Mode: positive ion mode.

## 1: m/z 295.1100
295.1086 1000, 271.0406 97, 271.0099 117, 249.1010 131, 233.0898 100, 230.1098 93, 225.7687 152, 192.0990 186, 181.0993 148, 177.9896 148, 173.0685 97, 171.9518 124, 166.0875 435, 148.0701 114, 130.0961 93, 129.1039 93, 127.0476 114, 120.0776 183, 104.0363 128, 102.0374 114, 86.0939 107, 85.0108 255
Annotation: Ion formula probably C14H19N2O3S+. This scan alone may not settle the call. RT 4.5 min.

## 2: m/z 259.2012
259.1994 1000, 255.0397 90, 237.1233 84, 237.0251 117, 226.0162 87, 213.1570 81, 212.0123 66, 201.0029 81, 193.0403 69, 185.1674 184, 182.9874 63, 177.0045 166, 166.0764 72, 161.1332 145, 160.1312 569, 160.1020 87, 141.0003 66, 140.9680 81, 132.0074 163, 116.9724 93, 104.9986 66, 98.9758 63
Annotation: Ion formula probably C13H27N2O3+. This scan alone may not settle the call. RT 4.6 min.

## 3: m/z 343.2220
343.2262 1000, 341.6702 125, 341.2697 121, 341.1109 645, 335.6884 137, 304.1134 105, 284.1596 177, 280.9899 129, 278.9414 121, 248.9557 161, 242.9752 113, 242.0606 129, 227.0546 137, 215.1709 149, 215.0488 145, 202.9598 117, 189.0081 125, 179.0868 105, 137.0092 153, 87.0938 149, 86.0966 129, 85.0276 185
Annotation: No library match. No confident formula. Fragments with one fitting formula: 86.0966 C5H12N+, 85.0276 C4H5O2+. Possible markers: 86.0966 (leucine or isoleucine immonium). RT 4.7 min.

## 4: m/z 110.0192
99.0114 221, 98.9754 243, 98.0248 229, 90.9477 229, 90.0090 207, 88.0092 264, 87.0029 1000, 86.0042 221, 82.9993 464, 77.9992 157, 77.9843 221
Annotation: Reads as magnesium adduct ion (MgC2H7O2Na+). This scan alone may not settle the call. RT 4.5 min.

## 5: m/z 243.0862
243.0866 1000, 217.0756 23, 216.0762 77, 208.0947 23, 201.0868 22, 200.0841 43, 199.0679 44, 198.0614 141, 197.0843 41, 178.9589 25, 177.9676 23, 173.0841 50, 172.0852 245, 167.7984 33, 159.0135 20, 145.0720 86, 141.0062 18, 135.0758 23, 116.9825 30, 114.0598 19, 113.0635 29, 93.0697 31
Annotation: Ion formula C12H11N4O2+; adduct and structure open. This scan alone may not settle the call. RT 4.7 min.

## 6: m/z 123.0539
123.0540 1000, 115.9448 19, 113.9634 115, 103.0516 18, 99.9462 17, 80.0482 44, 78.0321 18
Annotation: C6H7N2O+; most likely C6H6N2O as [M+H]+. No structure assigned. RT 4.6 min.

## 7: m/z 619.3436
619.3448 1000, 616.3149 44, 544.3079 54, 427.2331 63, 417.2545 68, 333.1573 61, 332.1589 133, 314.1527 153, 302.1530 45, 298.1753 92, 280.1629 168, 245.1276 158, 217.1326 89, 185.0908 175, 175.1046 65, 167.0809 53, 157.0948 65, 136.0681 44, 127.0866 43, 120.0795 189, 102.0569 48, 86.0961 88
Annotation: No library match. No confident formula. Losses from the precursor: C2H5NO2 to 544.3079. Fragments with one fitting formula: 127.0866 C6H11N2O+, 120.0795 C8H10N+, 86.0961 C5H12N+. Possible markers: 120.0795 (phenylalanine immonium), 86.0961 (leucine or isoleucine immonium). RT 4.6 min.

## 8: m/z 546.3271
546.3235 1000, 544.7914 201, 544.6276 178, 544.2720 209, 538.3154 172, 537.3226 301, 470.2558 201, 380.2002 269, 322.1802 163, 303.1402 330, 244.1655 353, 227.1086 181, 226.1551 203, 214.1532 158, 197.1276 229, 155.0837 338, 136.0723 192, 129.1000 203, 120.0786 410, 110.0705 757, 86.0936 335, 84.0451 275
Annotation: Ion formula probably C28H44N5O6+. This spectrum alone may not be enough to confirm it. RT 4.6 min.
Annotated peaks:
110.0705 C5H8N3+
155.0837 C12H11+
197.1276 C10H17N2O2+
214.1532 C10H20N3O2+
303.1402 C12H21N3O6+•
546.3235 C28H44N5O6+ precursor

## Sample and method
Organism: Mus musculus
Acquired on: maXis
Health: autism spectrum disorder model
Data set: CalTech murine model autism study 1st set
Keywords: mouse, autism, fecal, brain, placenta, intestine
